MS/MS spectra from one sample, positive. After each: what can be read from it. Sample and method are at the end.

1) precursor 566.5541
mz 86.0967 abund 21 [C5H12N+], mz 126.0555 abund 11 [C6H8NO2+], mz 132.1022 abund 37 [C6H14NO2+], mz 138.0557 abund 27, mz 168.0656 abund 6, mz 186.0772 abund 9, mz 204.0874 abund 14, mz 264.2690 abund 14 [C18H34N+], mz 265.2717 abund 11, mz 266.2857 abund 20 [C18H36N+], mz 282.2796 abund 8 [C18H36NO+], mz 284.2979 abund 32, mz 285.2990 abund 6, mz 530.5328 abund 8 [C36H68NO+ (loss of 2 H2O)], mz 548.5434 abund 100 [C36H70NO2+ (loss of H2O)], mz 549.5477 abund 56, mz 550.5520 abund 14, mz 552.5344 abund 6 [C35H70NO3+ (loss of CH2)]
C36H72NO3+; most likely C36H71NO3 as [M+H]+. No structure assigned. Likely class: Sphingolipids. Confidence 0.99. RT 11.0 min.

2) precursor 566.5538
mz 86.0963 abund 15 [C5H12N+], mz 126.0557 abund 8 [C6H8NO2+], mz 132.1026 abund 39 [C6H14NO2+], mz 138.0554 abund 18, mz 144.0660 abund 7 [C6H10NO3+], mz 186.0764 abund 12, mz 204.0883 abund 17, mz 264.2698 abund 11 [C18H34N+], mz 265.2750 abund 11, mz 266.2856 abund 17 [C18H36N+], mz 284.2962 abund 40 [C18H38NO+], mz 285.2983 abund 6, mz 302.3071 abund 6 [C18H40NO2+], mz 530.5315 abund 6 [C36H68NO+ (loss of 2 H2O)], mz 548.5436 abund 100 [C36H70NO2+ (loss of H2O)], mz 549.5467 abund 49, mz 550.5529 abund 14, mz 566.5522 abund 10 [C36H72NO3+ (precursor)]
C36H72NO3+; most likely C36H71NO3 as [M+H]+. No structure assigned. Likely class: Sphingolipids. Confidence 1.00. RT 11.0 min.

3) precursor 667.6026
mz 115.0865 abund 46 [C5H11N2O+], mz 265.2566 abund 5, mz 282.2815 abund 13 [C18H36NO+], mz 300.2914 abund 7 [C18H38NO2+], mz 347.3082 abund 8 [C22H39N2O+], mz 361.3228 abund 7 [C23H41N2O+], mz 365.3190 abund 45 [C22H41N2O2+], mz 366.3221 abund 13, mz 379.3345 abund 58 [C23H43N2O2+], mz 380.3353 abund 22, mz 383.3313 abund 24, mz 384.3335 abund 5, mz 397.3460 abund 28 [C23H45N2O3+], mz 398.3458 abund 7, mz 516.5213 abund 5, mz 649.5938 abund 18 [C40H77N2O4+ (loss of H2O)], mz 650.5949 abund 8, mz 667.6023 abund 100 [C40H79N2O5+ (precursor)]
C40H79N2O5+; most likely C40H78N2O5 as [M+H]+. No structure assigned. Likely class: Carboxylic acids and derivatives. Confidence 0.96. RT 11.0 min.
Possible structures for C40H78N2O5 [M+H]+ (probability): CCCCCCCCCCCCCCCCC(=O)OC(CCCCCCCCCCCCCCC)CC(=O)NC(CCCN)C(=O)O (in silico) 0.06 | CCCCCCCCCCCCCCCCCC(=O)OC(CCCCCCCC)CCCCCCCC(=O)NC(CCCN)C(=O)O 0.04 | CCCCCCCCCCCCCCCCCC(=O)OC(CCCCCCCCCCCCCC)CC(=O)NC(CCCN)C(=O)O (in silico) 0.03 | none of these 0.87

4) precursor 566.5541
mz 86.0964 abund 13 [C5H12N+], mz 126.0564 abund 5 [C6H8NO2+], mz 132.1025 abund 32 [C6H14NO2+], mz 138.0551 abund 19, mz 186.0764 abund 11, mz 204.0880 abund 12, mz 264.2710 abund 6 [C18H34N+], mz 265.2723 abund 6, mz 266.2851 abund 18 [C18H36N+], mz 282.2808 abund 5 [C18H36NO+], mz 284.2962 abund 31 [C18H38NO+], mz 285.3004 abund 8, mz 302.3053 abund 5 [C18H40NO2+], mz 530.5310 abund 6 [C36H68NO+ (loss of 2 H2O)], mz 548.5436 abund 100 [C36H70NO2+ (loss of H2O)], mz 549.5477 abund 50, mz 550.5509 abund 12, mz 566.5516 abund 7 [C36H72NO3+ (precursor)]
C36H72NO3+; most likely C36H71NO3 as [M+H]+. No structure assigned. Likely class: Sphingolipids. Confidence 1.00. RT 11.0 min.

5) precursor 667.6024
mz 115.0868 abund 43 [C5H11N2O+], mz 282.2801 abund 6 [C18H36NO+], mz 300.2905 abund 5 [C18H38NO2+], mz 311.2962 abund 5 [C20H39O2+], mz 347.3081 abund 6 [C22H39N2O+], mz 361.3224 abund 8 [C23H41N2O+], mz 365.3182 abund 38 [C22H41N2O2+], mz 366.3185 abund 11 [C26H40N+], mz 379.3337 abund 43 [C23H43N2O2+], mz 380.3368 abund 18, mz 383.3289 abund 15 [C22H43N2O3+], mz 384.3317 abund 5, mz 397.3446 abund 22 [C23H45N2O3+], mz 398.3475 abund 7, mz 649.5933 abund 16 [C40H77N2O4+ (loss of H2O)], mz 650.5993 abund 7, mz 650.6431 abund 4, mz 667.6032 abund 100 [C40H79N2O5+ (precursor)]
C40H79N2O5+; most likely C40H78N2O5 as [M+H]+. No structure assigned. Likely class: Carboxylic acids and derivatives. Confidence 0.96. RT 11.0 min.
Possible structures for C40H78N2O5 [M+H]+ (probability): CCCCCCCCCCCCCCCCC(=O)OC(CCCCCCCCCCCCCCC)CC(=O)NC(CCCN)C(=O)O (in silico) 0.06 | CCCCCCCCCCCCCCCCCC(=O)OC(CCCCCCCC)CCCCCCCC(=O)NC(CCCN)C(=O)O 0.04 | CCCCCCCCCCCCCCCCCC(=O)OC(CCCCCCCCCCCCCC)CC(=O)NC(CCCN)C(=O)O (in silico) 0.03 | none of these 0.87

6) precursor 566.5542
mz 86.0959 abund 10 [C5H12N+], mz 126.0556 abund 4 [C6H8NO2+], mz 132.1025 abund 21 [C6H14NO2+], mz 138.0562 abund 11, mz 186.0767 abund 8, mz 204.0875 abund 11, mz 265.2736 abund 4, mz 266.2860 abund 18 [C18H36N+], mz 282.2815 abund 5 [C18H36NO+], mz 284.2959 abund 28 [C18H38NO+], mz 285.2998 abund 7, mz 302.3091 abund 5, mz 530.5309 abund 5 [C36H68NO+ (loss of 2 H2O)], mz 531.5365 abund 4, mz 548.5434 abund 100 [C36H70NO2+ (loss of H2O)], mz 549.5474 abund 40, mz 550.5533 abund 12, mz 566.5551 abund 7 [C36H72NO3+ (precursor)]
C36H72NO3+; most likely C36H71NO3 as [M+H]+. No structure assigned. Likely class: Sphingolipids. Confidence 1.00. RT 11.1 min.

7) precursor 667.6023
mz 115.0871 abund 46 [C5H11N2O+], mz 264.2708 abund 6 [C18H34N+], mz 282.2811 abund 5 [C18H36NO+], mz 300.2908 abund 5 [C18H38NO2+], mz 311.2975 abund 8 [C20H39O2+], mz 361.3231 abund 10 [C23H41N2O+], mz 365.3188 abund 41 [C22H41N2O2+], mz 366.3167 abund 16 [C26H40N+], mz 379.3331 abund 44 [C23H43N2O2+], mz 380.3165 abund 5 [C23H42NO3+], mz 380.3355 abund 12, mz 383.3273 abund 17 [C22H43N2O3+], mz 384.3368 abund 5, mz 397.3440 abund 26 [C23H45N2O3+], mz 398.3464 abund 8, mz 649.5937 abund 13 [C40H77N2O4+ (loss of H2O)], mz 650.5961 abund 7, mz 667.6034 abund 100 [C40H79N2O5+ (precursor)]
C40H79N2O5+; most likely C40H78N2O5 as [M+H]+. No structure assigned. Likely class: Carboxylic acids and derivatives. Confidence 0.96. RT 11.1 min.
Possible structures for C40H78N2O5 [M+H]+ (probability): CCCCCCCCCCCCCCCCC(=O)OC(CCCCCCCCCCCCCCC)CC(=O)NC(CCCN)C(=O)O (in silico) 0.06 | CCCCCCCCCCCCCCCCCC(=O)OC(CCCCCCCC)CCCCCCCC(=O)NC(CCCN)C(=O)O 0.04 | CCCCCCCCCCCCCCCCCC(=O)OC(CCCCCCCCCCCCCC)CC(=O)NC(CCCN)C(=O)O (in silico) 0.03 | none of these 0.87

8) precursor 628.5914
mz 252.2705 abund 6 [C17H34N+], mz 264.2704 abund 22 [C18H34N+], mz 265.2543 abund 9 [C18H33O+], mz 265.2708 abund 4, mz 282.2812 abund 46 [C18H36NO+], mz 283.2843 abund 13, mz 292.3023 abund 5 [C20H38N+], mz 300.2915 abund 18 [C18H38NO2+], mz 301.2940 abund 5, mz 310.3128 abund 18 [C20H40NO+], mz 311.3155 abund 5, mz 328.3225 abund 11 [C20H42NO2+], mz 592.5709 abund 24 [C38H74NO3+ (loss of 2 H2O)], mz 593.5732 abund 11, mz 610.5803 abund 100 [C38H76NO4+ (loss of H2O)], mz 611.5835 abund 45, mz 612.5891 abund 13, mz 628.5932 abund 9 [C38H78NO5+ (precursor)]
C38H78NO5+; most likely C38H77NO5 as [M+H]+. No structure assigned. Confidence 0.94. RT 11.1 min.

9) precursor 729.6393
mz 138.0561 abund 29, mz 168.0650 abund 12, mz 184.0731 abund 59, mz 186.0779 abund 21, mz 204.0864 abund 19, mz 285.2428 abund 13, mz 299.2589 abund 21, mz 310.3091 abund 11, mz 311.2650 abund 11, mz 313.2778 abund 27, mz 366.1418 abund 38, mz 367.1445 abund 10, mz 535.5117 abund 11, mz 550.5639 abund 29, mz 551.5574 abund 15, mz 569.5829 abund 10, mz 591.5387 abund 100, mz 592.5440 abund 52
Fragments with one fitting formula: 138.0561 C7H8NO2+. RT 11.1 min.

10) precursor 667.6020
mz 115.0867 abund 52 [C5H11N2O+], mz 282.2799 abund 12 [C18H36NO+], mz 283.2644 abund 21 [C18H35O2+], mz 311.2941 abund 17 [C20H39O2+], mz 347.3104 abund 8, mz 361.3254 abund 11, mz 365.3179 abund 42 [C22H41N2O2+], mz 366.3183 abund 20, mz 379.3337 abund 52 [C23H43N2O2+], mz 380.3310 abund 23, mz 383.3287 abund 23 [C22H43N2O3+], mz 384.3331 abund 7, mz 393.3520 abund 9, mz 397.3464 abund 23 [C23H45N2O3+], mz 398.3484 abund 9, mz 649.5888 abund 17 [C40H77N2O4+ (loss of H2O)], mz 650.5960 abund 12, mz 667.6026 abund 100 [C40H79N2O5+ (precursor)]
C40H79N2O5+; most likely C40H78N2O5 as [M+H]+. No structure assigned. Likely class: Carboxylic acids and derivatives. Confidence 0.96. RT 11.1 min.
Possible structures for C40H78N2O5 [M+H]+ (probability): CCCCCCCCCCCCCCCCC(=O)OC(CCCCCCCCCCCCCCC)CC(=O)NC(CCCN)C(=O)O (in silico) 0.06 | CCCCCCCCCCCCCCCCCC(=O)OC(CCCCCCCC)CCCCCCCC(=O)NC(CCCN)C(=O)O 0.04 | CCCCCCCCCCCCCCCCCC(=O)OC(CCCCCCCCCCCCCC)CC(=O)NC(CCCN)C(=O)O (in silico) 0.03 | none of these 0.87

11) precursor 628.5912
mz 264.2700 abund 23 [C18H34N+], mz 265.2543 abund 7 [C18H33O+], mz 265.2712 abund 5, mz 282.2806 abund 48 [C18H36NO+], mz 283.2839 abund 9, mz 292.3001 abund 6 [C20H38N+], mz 300.2905 abund 14 [C18H38NO2+], mz 301.2965 abund 3, mz 310.3121 abund 13 [C20H40NO+], mz 311.3152 abund 5, mz 328.3224 abund 10 [C20H42NO2+], mz 574.5585 abund 5 [C38H72NO2+ (loss of 3 H2O)], mz 592.5699 abund 16 [C38H74NO3+ (loss of 2 H2O)], mz 593.5722 abund 10, mz 610.5804 abund 100 [C38H76NO4+ (loss of H2O)], mz 611.5844 abund 49, mz 612.5861 abund 13, mz 628.5826 abund 4 [C38H78NO5+ (precursor)]
C38H78NO5+; most likely C38H77NO5 as [M+H]+. No structure assigned. Confidence 0.93. RT 11.1 min.

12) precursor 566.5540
mz 86.0958 abund 7 [C5H12N+], mz 132.1026 abund 17 [C6H14NO2+], mz 138.0553 abund 9, mz 144.0662 abund 4, mz 186.0768 abund 6, mz 204.0872 abund 10, mz 266.2850 abund 18 [C18H36N+], mz 267.2897 abund 5, mz 282.2814 abund 7 [C18H36NO+], mz 283.2860 abund 4, mz 284.2973 abund 30 [C18H38NO+], mz 285.2982 abund 4, mz 302.3059 abund 5 [C18H40NO2+], mz 530.5330 abund 7 [C36H68NO+ (loss of 2 H2O)], mz 548.5431 abund 100 [C36H70NO2+ (loss of H2O)], mz 549.5461 abund 44, mz 550.5530 abund 10, mz 566.5595 abund 7
C36H72NO3+; most likely C36H71NO3 as [M+H]+. No structure assigned. Likely class: Sphingolipids. Confidence 1.00. RT 11.1 min.

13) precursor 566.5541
mz 86.0960 abund 7 [C5H12N+], mz 132.1021 abund 13 [C6H14NO2+], mz 138.0553 abund 13, mz 144.0659 abund 4 [C6H10NO3+], mz 186.0784 abund 10, mz 204.0875 abund 9, mz 266.2850 abund 19 [C18H36N+], mz 267.2868 abund 5, mz 282.2805 abund 6 [C18H36NO+], mz 284.2968 abund 31 [C18H38NO+], mz 285.2981 abund 5, mz 302.3091 abund 4, mz 530.5352 abund 4, mz 531.5348 abund 4, mz 548.5426 abund 100 [C36H70NO2+ (loss of H2O)], mz 549.5469 abund 45, mz 550.5501 abund 12, mz 566.5574 abund 11 [C36H72NO3+ (precursor)]
C36H72NO3+; most likely C36H71NO3 as [M+H]+. No structure assigned. Likely class: Sphingolipids. Confidence 1.00. RT 11.2 min.

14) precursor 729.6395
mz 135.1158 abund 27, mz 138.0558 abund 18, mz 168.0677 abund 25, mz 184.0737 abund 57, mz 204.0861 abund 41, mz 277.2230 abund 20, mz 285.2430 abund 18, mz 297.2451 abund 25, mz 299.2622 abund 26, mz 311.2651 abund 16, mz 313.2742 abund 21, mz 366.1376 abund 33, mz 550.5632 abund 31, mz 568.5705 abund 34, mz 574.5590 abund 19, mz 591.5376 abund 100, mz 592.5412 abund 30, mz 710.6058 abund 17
Fragments with one fitting formula: 138.0558 C7H8NO2+. RT 11.2 min.

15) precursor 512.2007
mz 84.0445 abund 4 [C4H6NO+], mz 96.0442 abund 5 [C5H6NO+], mz 98.0607 abund 4 [C5H8NO+], mz 109.0293 abund 3, mz 126.0556 abund 31 [C6H8NO2+], mz 127.0385 abund 5 [C6H7O3+], mz 138.0552 abund 85 [C7H8NO2+], mz 139.0585 abund 9, mz 144.0656 abund 53 [C6H10NO3+], mz 145.0699 abund 6, mz 168.0662 abund 17 [C8H10NO3+], mz 186.0767 abund 100 [C8H12NO4+], mz 187.0809 abund 14, mz 204.0875 abund 62 [C8H14NO5+], mz 205.0912 abund 5, mz 366.1428 abund 13 [C14H24NO10+], mz 367.1455 abund 3, mz 512.2006 abund 3 [C20H34NO14+ (precursor)]
[M+H-H2O]+ of C20H35NO15; a weak lead is globo-H, CC(=O)NC1C(O)OC(CO)C(O)C1OC1OC(CO)C(O)C(O)C1OC1OC(C)C(O)C(O)C1O or something close to it. Likely class: Organooxygen compounds. Confidence 0.52. RT 11.2 min.
Possible structures for C20H35NO15 [M+H-H2O]+ (probability): globo-H, CC(=O)NC1C(O)OC(CO)C(O)C1OC1OC(CO)C(O)C(O)C1OC1OC(C)C(O)C(O)C1O 0.16 | Glycan Le-X Trisaccharide, CC(=O)NC1C(O)OC(CO)C(OC2OC(CO)C(O)C(O)C2O)C1OC1OC(C)C(O)C(O)C1O 0.08 | Glycan Le-A Trisaccharide, CC(=O)NC1C(O)OC(CO)C(OC2OC(C)C(O)C(O)C2O)C1OC1OC(CO)C(O)C(O)C1O 0.06 | none of these 0.70

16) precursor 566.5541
mz 86.0966 abund 6 [C5H12N+], mz 132.1019 abund 10 [C6H14NO2+], mz 138.0559 abund 16, mz 144.0663 abund 9 [C6H10NO3+], mz 186.0763 abund 15, mz 204.0879 abund 15, mz 266.2852 abund 20 [C18H36N+], mz 267.2894 abund 6, mz 282.2802 abund 11 [C18H36NO+], mz 283.2829 abund 8, mz 284.2966 abund 36 [C18H38NO+], mz 285.2994 abund 7, mz 302.3061 abund 6 [C18H40NO2+], mz 530.5353 abund 7, mz 548.5431 abund 100 [C36H70NO2+ (loss of H2O)], mz 549.5458 abund 36, mz 550.5522 abund 16, mz 566.5524 abund 9 [C36H72NO3+ (precursor)]
C36H72NO3+; most likely C36H71NO3 as [M+H]+. No structure assigned. Likely class: Sphingolipids. Confidence 0.99. RT 11.2 min.

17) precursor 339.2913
mz 79.0549 abund 29 [C6H7+], mz 81.0696 abund 64 [C6H9+], mz 83.0851 abund 24 [C6H11+], mz 91.0535 abund 61 [C7H7+], mz 93.0706 abund 62 [C7H9+], mz 95.0847 abund 81, mz 96.0894 abund 23, mz 98.9758 abund 29, mz 109.1016 abund 43 [C8H13+], mz 111.0796 abund 27, mz 111.1176 abund 33 [C8H15+], mz 121.1013 abund 51 [C9H13+], mz 123.1210 abund 31, mz 135.1179 abund 100 [C10H15+], mz 149.1334 abund 47 [C11H17+], mz 163.1493 abund 37 [C12H19+], mz 265.2569 abund 23, mz 281.0538 abund 44
Probably MG 18:1, C21H40O4, as [M+H-H2O]+. Confidence 0.74. RT 11.2 min.

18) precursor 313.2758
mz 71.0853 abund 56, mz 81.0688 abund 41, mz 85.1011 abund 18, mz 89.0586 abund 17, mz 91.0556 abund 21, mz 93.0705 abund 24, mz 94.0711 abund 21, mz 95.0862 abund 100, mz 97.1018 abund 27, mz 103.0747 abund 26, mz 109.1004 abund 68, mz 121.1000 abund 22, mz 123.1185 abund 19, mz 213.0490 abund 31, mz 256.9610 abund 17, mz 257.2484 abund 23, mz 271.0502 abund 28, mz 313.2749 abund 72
Composition C19H37O3+; not identified further. A better scan would help confirm this. RT 11.2 min.

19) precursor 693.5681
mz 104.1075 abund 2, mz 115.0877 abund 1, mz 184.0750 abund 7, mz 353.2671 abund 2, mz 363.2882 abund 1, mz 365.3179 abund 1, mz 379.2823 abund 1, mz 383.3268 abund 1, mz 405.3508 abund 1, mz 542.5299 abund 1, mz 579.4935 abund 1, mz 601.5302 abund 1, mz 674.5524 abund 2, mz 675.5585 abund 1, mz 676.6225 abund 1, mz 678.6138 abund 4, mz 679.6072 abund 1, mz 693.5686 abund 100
Probably LPC 30:0, C38H78NO7P, as [M+H]+. What was isolated is the M+1 isotope of that ion. Confidence 0.78. RT 11.2 min.

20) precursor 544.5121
mz 91.0551 abund 2, mz 93.0688 abund 3, mz 103.0539 abund 2, mz 121.0654 abund 100 [C8H9O+], mz 122.0678 abund 7, mz 137.0591 abund 3, mz 138.0919 abund 17 [C8H12NO+], mz 139.0969 abund 2, mz 282.2806 abund 4, mz 544.5120 abund 53 [C36H66NO2+ (precursor)]
[M+H]+ of C36H65NO2; a weak lead is N-[2-(4-hydroxyphenyl)ethyl]octacosanamide, CCCCCCCCCCCCCCCCCCCCCCCCCCCC(=O)NCCc1ccc(O)cc1 or something close to it. Likely class: Phenols. Confidence 0.55. RT 11.2 min.
Possible structures for C36H65NO2 [M+H]+ (probability): N-[2-(4-hydroxyphenyl)ethyl]octacosanamide, CCCCCCCCCCCCCCCCCCCCCCCCCCCC(=O)NCCc1ccc(O)cc1 0.55 | none of these 0.45

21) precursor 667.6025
mz 115.0871 abund 43 [C5H11N2O+], mz 282.2802 abund 8 [C18H36NO+], mz 283.2650 abund 8 [C18H35O2+], mz 300.2904 abund 7 [C18H38NO2+], mz 311.2957 abund 9 [C20H39O2+], mz 347.3086 abund 14 [C22H39N2O+], mz 365.3177 abund 72 [C22H41N2O2+], mz 366.3016 abund 6 [C22H40NO3+], mz 366.3212 abund 27, mz 379.3350 abund 19 [C23H43N2O2+], mz 380.3359 abund 6, mz 383.3287 abund 36 [C22H43N2O3+], mz 384.3325 abund 9, mz 393.3505 abund 7 [C24H45N2O2+], mz 397.3467 abund 9, mz 649.5899 abund 16 [C40H77N2O4+ (loss of H2O)], mz 650.5989 abund 9, mz 667.6029 abund 100 [C40H79N2O5+ (precursor)]
C40H79N2O5+; most likely C40H78N2O5 as [M+H]+. No structure assigned. Likely class: Carboxylic acids and derivatives. Confidence 0.97. RT 11.2 min.
Possible structures for C40H78N2O5 [M+H]+ (probability): CCCCCCCCCCCCCCCCC(=O)OC(CCCCCCCCCCCCCCC)CC(=O)NC(CCCN)C(=O)O (in silico) 0.06 | CCCCCCCCCCCCCCCCCC(=O)OC(CCCCCCCC)CCCCCCCC(=O)NC(CCCN)C(=O)O 0.04 | CCCCCCCCCCCCCCCCCC(=O)OC(CCCCCCCCCCCCCC)CC(=O)NC(CCCN)C(=O)O (in silico) 0.03 | none of these 0.87

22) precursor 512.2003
mz 84.0438 abund 3, mz 96.0445 abund 8 [C5H6NO+], mz 98.0600 abund 4, mz 126.0555 abund 32 [C6H8NO2+], mz 127.0385 abund 4 [C6H7O3+], mz 127.0595 abund 4, mz 138.0555 abund 100 [C7H8NO2+], mz 139.0590 abund 7, mz 144.0664 abund 56 [C6H10NO3+], mz 145.0703 abund 5, mz 168.0664 abund 16 [C8H10NO3+], mz 186.0773 abund 99 [C8H12NO4+], mz 187.0819 abund 8, mz 204.0876 abund 53 [C8H14NO5+], mz 205.0914 abund 12, mz 271.3168 abund 3, mz 366.1421 abund 14 [C14H24NO10+], mz 512.2005 abund 4 [C20H34NO14+ (precursor)]
Likely Glycan Le-A Trisaccharide, CC(=O)NC1C(O)OC(CO)C(OC2OC(C)C(O)C(O)C2O)C1OC1OC(CO)C(O)C(O)C1O or a close isomer (C20H35NO15, [M+H-H2O]+). Likely class: Organooxygen compounds. Confidence 0.80. RT 11.3 min.

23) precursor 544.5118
mz 91.0538 abund 4 [C7H7+], mz 93.0698 abund 3, mz 121.0654 abund 100 [C8H9O+], mz 122.0696 abund 10, mz 137.0602 abund 5 [C8H9O2+], mz 138.0914 abund 19 [C8H12NO+], mz 264.2708 abund 3, mz 280.2752 abund 2, mz 282.2825 abund 6, mz 526.5036 abund 2, mz 544.5119 abund 42 [C36H66NO2+ (precursor)]
[M+H]+ of C36H65NO2; a weak lead is N-[2-(4-hydroxyphenyl)ethyl]octacosanamide, CCCCCCCCCCCCCCCCCCCCCCCCCCCC(=O)NCCc1ccc(O)cc1 or something close to it. Likely class: Phenols. Confidence 0.55. RT 11.3 min.
Possible structures for C36H65NO2 [M+H]+ (probability): N-[2-(4-hydroxyphenyl)ethyl]octacosanamide, CCCCCCCCCCCCCCCCCCCCCCCCCCCC(=O)NCCc1ccc(O)cc1 0.55 | none of these 0.45

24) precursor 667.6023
mz 115.0871 abund 43 [C5H11N2O+], mz 282.2822 abund 5, mz 283.2645 abund 8 [C18H35O2+], mz 347.3075 abund 12 [C22H39N2O+], mz 365.3185 abund 88 [C22H41N2O2+], mz 366.3023 abund 8 [C22H40NO3+], mz 366.3217 abund 25, mz 379.3337 abund 15 [C23H43N2O2+], mz 380.3366 abund 7, mz 383.3285 abund 39 [C22H43N2O3+], mz 384.3331 abund 14, mz 397.3450 abund 9 [C23H45N2O3+], mz 399.3621 abund 6 [C23H47N2O3+], mz 649.5931 abund 20 [C40H77N2O4+ (loss of H2O)], mz 650.5984 abund 10, mz 650.6462 abund 5, mz 652.5946 abund 6, mz 667.6032 abund 100 [C40H79N2O5+ (precursor)]
C40H79N2O5+; most likely C40H78N2O5 as [M+H]+. No structure assigned. Likely class: Carboxylic acids and derivatives. Confidence 0.97. RT 11.3 min.
Possible structures for C40H78N2O5 [M+H]+ (probability): CCCCCCCCCCCCCCCCC(=O)OC(CCCCCCCCCCCCCCC)CC(=O)NC(CCCN)C(=O)O (in silico) 0.06 | CCCCCCCCCCCCCCCCCC(=O)OC(CCCCCCCC)CCCCCCCC(=O)NC(CCCN)C(=O)O 0.04 | CCCCCCCCCCCCCCCCCC(=O)OC(CCCCCCCCCCCCCC)CC(=O)NC(CCCN)C(=O)O (in silico) 0.03 | none of these 0.87

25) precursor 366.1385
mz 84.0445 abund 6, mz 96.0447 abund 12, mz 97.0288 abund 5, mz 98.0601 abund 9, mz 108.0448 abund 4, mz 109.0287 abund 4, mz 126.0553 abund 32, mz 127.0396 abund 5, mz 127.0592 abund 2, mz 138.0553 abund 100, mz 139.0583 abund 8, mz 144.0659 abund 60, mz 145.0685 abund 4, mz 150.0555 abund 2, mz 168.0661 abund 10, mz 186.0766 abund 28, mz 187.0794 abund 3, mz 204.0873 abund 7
Fragments with one fitting formula: 144.0659 C6H10NO3+, 84.0445 C4H6NO+. The spectrum may be mixed. RT 11.3 min.
